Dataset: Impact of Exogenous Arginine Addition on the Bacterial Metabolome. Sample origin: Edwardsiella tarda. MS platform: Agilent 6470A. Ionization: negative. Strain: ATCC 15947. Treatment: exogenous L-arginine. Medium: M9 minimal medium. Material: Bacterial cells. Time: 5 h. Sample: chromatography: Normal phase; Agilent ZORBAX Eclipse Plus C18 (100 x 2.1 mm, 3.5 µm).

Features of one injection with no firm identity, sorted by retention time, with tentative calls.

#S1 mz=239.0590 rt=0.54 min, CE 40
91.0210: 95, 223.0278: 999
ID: Best ion formula, uncertain: C8H13O8-. What was isolated is the M+2 isotope of that ion. The spectrum may be mixed.

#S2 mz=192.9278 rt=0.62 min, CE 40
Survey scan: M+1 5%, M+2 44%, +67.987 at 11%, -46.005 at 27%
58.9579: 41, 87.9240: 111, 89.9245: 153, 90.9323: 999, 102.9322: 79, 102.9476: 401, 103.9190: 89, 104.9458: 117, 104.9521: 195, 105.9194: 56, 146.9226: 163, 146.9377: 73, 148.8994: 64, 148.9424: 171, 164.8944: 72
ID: Likely inorganic or metal-containing ion.

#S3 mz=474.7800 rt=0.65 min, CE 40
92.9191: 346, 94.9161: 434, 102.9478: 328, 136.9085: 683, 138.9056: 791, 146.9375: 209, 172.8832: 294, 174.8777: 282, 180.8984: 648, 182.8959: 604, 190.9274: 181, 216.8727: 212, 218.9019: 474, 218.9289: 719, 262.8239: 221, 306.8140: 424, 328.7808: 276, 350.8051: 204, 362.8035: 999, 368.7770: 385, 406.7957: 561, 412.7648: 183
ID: Likely inorganic or metal-containing ion. The spectrum may be mixed.

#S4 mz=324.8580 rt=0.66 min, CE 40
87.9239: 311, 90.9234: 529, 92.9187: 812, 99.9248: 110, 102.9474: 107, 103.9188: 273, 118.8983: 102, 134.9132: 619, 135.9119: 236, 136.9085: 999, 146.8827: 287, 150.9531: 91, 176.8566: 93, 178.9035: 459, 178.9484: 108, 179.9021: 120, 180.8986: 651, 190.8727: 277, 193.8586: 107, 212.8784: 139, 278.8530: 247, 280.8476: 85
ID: Likely inorganic or metal-containing ion. The spectrum may be mixed.

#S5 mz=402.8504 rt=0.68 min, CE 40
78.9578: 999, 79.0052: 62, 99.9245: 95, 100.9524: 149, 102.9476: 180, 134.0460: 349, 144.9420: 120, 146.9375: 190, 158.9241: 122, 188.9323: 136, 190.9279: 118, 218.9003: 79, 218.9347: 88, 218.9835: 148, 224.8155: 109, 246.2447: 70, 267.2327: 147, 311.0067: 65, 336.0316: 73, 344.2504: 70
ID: Likely inorganic or metal-containing ion. The spectrum may be mixed.

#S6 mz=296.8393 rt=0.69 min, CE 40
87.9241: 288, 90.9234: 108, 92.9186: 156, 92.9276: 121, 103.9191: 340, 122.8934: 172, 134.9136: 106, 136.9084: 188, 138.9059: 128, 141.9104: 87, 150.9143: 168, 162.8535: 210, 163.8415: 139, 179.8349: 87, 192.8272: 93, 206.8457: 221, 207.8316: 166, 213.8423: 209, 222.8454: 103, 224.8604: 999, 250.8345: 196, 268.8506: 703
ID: Likely inorganic or metal-containing ion. The spectrum may be mixed.

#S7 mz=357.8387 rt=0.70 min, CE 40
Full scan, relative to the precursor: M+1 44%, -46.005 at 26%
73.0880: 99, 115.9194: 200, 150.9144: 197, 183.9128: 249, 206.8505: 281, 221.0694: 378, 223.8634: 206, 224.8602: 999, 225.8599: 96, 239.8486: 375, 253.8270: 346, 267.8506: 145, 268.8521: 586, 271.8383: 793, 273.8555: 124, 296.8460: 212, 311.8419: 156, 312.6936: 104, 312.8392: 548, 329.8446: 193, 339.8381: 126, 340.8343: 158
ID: Likely inorganic or metal-containing ion.

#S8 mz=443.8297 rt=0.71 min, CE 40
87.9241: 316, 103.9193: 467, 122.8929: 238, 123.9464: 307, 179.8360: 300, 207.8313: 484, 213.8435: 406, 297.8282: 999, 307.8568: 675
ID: Likely inorganic or metal-containing ion. The spectrum may be mixed.

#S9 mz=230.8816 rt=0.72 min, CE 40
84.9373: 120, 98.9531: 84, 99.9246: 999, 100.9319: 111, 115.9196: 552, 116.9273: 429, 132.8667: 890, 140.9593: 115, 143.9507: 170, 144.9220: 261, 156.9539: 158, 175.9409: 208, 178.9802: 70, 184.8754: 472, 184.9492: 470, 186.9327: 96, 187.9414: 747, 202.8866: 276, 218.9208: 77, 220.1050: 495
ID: Likely inorganic or metal-containing ion. The spectrum may be mixed.

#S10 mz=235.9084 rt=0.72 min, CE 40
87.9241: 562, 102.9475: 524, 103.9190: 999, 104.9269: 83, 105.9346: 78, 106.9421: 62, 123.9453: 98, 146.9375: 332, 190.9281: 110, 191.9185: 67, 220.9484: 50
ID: Likely inorganic or metal-containing ion. The spectrum may be mixed.

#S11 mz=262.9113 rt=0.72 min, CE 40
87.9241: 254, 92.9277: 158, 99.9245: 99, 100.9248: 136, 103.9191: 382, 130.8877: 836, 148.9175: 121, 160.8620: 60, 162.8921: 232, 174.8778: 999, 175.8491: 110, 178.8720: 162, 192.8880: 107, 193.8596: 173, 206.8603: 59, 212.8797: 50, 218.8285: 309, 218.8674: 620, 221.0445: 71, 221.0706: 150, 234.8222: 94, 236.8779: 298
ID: Likely inorganic or metal-containing ion. The spectrum may be mixed.

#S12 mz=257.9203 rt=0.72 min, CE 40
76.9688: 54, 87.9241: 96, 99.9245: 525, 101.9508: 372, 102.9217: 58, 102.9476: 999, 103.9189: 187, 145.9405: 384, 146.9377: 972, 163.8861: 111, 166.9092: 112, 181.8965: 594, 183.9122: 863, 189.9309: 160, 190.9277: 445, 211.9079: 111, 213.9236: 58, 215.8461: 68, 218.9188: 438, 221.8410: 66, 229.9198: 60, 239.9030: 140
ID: Likely inorganic or metal-containing ion. The spectrum may be mixed.

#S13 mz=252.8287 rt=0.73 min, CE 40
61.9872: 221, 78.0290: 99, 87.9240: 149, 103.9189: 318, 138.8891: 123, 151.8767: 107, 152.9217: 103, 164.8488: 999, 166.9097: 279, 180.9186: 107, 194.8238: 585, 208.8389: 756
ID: Likely inorganic or metal-containing ion. The spectrum may be mixed.

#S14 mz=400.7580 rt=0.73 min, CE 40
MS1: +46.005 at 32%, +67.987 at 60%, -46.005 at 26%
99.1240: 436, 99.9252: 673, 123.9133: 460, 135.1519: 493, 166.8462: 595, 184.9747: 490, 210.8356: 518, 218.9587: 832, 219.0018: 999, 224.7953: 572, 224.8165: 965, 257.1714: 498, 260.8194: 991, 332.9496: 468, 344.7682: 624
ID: Likely inorganic or metal-containing ion.

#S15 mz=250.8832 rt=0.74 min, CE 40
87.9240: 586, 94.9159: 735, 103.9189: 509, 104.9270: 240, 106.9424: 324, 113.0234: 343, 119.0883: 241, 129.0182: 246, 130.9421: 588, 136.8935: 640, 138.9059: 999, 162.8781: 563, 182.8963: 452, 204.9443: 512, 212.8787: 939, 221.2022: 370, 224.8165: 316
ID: Likely inorganic or metal-containing ion. The spectrum may be mixed.

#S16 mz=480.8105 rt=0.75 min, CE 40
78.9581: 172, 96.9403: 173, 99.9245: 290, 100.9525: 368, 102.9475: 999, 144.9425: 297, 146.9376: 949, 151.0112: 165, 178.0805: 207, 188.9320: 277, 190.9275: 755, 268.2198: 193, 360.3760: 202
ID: Likely inorganic or metal-containing ion. The spectrum may be mixed.

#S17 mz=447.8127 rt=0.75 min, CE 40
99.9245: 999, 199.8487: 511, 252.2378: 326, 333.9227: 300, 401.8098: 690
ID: Likely inorganic or metal-containing ion. The spectrum may be mixed.

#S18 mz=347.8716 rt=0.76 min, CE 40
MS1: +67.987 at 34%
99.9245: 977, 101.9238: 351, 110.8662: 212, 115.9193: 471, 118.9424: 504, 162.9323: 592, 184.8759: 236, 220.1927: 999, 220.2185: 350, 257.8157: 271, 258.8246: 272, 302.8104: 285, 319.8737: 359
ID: Likely inorganic or metal-containing ion.

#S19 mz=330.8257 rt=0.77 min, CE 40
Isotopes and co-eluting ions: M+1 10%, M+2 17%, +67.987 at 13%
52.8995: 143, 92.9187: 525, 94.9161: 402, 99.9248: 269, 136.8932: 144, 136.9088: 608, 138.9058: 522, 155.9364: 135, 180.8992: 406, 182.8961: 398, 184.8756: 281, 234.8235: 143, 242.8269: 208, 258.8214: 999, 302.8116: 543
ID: Likely inorganic or metal-containing ion.

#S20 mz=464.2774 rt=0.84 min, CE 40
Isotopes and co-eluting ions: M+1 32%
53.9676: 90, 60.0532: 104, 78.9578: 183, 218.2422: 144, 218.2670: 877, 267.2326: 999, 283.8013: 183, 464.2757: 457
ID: C22H43NO7P-; most likely C22H44NO7P as [M-H]-. No structure assigned.

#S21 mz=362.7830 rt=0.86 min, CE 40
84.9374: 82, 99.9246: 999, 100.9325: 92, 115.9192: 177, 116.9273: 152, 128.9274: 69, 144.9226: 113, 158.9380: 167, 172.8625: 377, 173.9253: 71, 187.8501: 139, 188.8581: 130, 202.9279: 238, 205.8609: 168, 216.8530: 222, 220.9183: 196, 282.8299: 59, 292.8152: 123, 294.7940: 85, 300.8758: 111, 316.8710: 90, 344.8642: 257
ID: Likely inorganic or metal-containing ion. The spectrum may be mixed.

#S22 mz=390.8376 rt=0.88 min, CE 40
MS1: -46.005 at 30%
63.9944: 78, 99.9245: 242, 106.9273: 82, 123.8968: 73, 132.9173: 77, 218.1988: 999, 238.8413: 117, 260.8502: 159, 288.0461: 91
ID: Likely inorganic or metal-containing ion. This scan alone may not settle the call.
